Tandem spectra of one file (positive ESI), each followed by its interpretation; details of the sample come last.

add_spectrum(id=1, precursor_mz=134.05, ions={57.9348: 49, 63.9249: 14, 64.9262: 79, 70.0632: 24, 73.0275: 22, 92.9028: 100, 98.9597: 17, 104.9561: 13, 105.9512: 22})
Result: Reads as inorganic or metal-containing ion. Observed at 15.4 min.

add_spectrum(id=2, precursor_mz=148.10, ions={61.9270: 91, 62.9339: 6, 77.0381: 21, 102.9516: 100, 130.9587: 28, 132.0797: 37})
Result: Reads as inorganic or metal-containing ion. Observed at 15.4 min.

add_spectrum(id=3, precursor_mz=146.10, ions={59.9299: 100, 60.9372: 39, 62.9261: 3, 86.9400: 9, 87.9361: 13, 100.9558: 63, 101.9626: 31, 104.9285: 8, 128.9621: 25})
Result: Reads as inorganic or metal-containing ion. Observed at 15.4 min.

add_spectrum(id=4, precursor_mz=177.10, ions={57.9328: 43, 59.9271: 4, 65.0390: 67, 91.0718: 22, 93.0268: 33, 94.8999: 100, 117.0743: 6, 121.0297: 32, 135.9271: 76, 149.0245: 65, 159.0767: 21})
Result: No annotation. Observed at 15.4 min.

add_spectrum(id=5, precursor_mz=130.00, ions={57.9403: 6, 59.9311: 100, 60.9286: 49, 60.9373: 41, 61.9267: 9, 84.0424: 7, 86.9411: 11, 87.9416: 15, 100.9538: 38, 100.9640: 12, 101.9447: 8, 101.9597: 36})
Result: Reads as inorganic or metal-containing ion. Observed at 15.4 min.

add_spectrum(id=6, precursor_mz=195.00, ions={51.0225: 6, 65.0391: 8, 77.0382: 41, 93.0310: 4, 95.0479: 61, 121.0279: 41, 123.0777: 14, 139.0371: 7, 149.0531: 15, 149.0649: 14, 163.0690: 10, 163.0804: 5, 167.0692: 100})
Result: Unknown. Observed at 15.4 min.

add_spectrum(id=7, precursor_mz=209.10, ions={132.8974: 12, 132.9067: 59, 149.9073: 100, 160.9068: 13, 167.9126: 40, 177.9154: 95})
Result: Reads as inorganic or metal-containing ion. Observed at 15.4 min.

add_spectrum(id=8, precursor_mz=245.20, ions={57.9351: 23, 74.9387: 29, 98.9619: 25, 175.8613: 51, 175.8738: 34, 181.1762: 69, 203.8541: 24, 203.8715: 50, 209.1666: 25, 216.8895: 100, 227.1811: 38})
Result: Reads as inorganic or metal-containing ion. A better scan would help confirm this. Observed at 15.4 min.

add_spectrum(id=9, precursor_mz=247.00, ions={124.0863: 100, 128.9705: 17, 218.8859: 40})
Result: Reads as inorganic or metal-containing ion. A better scan would help confirm this. Observed at 15.4 min.

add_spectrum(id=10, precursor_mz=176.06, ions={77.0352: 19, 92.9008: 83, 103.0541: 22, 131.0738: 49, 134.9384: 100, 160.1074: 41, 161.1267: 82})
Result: Reads as inorganic or metal-containing ion. A better scan would help confirm this. Observed at 15.4 min.

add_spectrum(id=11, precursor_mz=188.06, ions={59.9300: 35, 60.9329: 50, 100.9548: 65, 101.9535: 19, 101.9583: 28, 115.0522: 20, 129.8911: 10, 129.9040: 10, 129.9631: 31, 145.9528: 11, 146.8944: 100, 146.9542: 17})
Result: Reads as inorganic or metal-containing ion. Observed at 15.4 min.

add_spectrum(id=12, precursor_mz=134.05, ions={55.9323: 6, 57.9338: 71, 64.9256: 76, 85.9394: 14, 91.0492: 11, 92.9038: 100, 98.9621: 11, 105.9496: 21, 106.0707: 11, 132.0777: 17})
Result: Reads as inorganic or metal-containing ion. Observed at 15.4 min.

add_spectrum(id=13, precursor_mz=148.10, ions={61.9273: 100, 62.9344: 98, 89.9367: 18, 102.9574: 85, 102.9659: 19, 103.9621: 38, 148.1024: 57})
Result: Reads as inorganic or metal-containing ion. Observed at 15.4 min.

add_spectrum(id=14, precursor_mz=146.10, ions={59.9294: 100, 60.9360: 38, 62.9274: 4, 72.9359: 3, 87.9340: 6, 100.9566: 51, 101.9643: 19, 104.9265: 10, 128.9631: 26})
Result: Reads as inorganic or metal-containing ion. Observed at 15.4 min.

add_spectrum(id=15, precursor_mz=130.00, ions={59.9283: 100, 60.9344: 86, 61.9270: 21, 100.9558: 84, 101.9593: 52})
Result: Reads as inorganic or metal-containing ion. Observed at 15.4 min.

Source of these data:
MS platform: ABI Sciex 5600 TripleTOF
Sample: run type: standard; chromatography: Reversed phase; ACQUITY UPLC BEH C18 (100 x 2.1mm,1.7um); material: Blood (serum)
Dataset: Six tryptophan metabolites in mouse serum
